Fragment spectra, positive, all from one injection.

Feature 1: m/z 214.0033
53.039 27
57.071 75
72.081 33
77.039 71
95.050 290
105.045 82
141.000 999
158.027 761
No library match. No formula scored well. Small ions: 105.045 C6H5N2+. Eluted at 1.2 min.

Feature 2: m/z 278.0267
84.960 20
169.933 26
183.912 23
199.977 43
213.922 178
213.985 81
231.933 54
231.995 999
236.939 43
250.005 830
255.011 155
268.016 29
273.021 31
Reads as metal adduct ion. Eluted at 1.2 min.

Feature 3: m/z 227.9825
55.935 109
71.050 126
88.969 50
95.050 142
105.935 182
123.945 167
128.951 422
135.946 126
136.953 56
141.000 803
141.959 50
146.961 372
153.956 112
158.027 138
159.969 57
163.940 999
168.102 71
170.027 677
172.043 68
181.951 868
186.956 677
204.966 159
Reads as inorganic or metal-containing ion. Eluted at 1.2 min.

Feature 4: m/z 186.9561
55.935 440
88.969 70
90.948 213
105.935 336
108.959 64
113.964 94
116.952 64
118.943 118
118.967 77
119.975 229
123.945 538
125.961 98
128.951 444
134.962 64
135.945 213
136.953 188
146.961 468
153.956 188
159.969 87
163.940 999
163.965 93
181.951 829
Reads as inorganic or metal-containing ion. Eluted at 1.2 min.

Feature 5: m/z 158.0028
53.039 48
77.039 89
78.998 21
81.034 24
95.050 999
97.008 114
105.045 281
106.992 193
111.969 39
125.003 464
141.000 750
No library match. No formula scored well. Small ions: 77.039 C6H5+. Eluted at 1.2 min.

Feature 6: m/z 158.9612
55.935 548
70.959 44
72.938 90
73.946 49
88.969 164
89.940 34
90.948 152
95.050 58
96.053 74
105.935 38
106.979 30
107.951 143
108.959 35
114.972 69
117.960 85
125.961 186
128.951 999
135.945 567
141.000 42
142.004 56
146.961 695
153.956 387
Reads as inorganic or metal-containing ion. Eluted at 1.2 min.

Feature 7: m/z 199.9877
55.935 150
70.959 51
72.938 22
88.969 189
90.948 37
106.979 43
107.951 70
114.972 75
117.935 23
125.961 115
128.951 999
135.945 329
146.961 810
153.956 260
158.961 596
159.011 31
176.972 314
Reads as inorganic or metal-containing ion. Eluted at 1.2 min.

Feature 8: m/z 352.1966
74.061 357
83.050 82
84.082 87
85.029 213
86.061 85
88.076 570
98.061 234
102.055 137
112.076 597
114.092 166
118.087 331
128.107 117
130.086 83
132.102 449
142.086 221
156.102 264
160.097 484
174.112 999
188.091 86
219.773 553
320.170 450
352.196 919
C15H30NO8+; most likely C15H29NO8 as [M+H]+. No structure assigned. Eluted at 1.2 min.
Peak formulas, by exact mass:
352.196: C15H30NO8+ (precursor)
188.091: C8H14NO4+
174.112: C8H16NO3+
160.097: C7H14NO3+
156.102: C8H14NO2+
142.086: C7H12NO2+
132.102: C6H14NO2+
130.086: C6H12NO2+
128.107: C7H14NO+
118.087: C5H12NO2+
114.092: C6H12NO+
112.076: C6H10NO+
102.055: C4H8NO2+
98.061: C5H8NO+
88.076: C4H10NO+
86.061: C4H8NO+
85.029: C4H5O2+
84.082: C5H10N+
83.050: C5H7O+
74.061: C3H8NO+

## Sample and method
Source given for the study: environmental samples
This injection: extract: PPL solid-phase extraction; material: algae extract 5% in marine DOM; method: laboratory 8
Dataset: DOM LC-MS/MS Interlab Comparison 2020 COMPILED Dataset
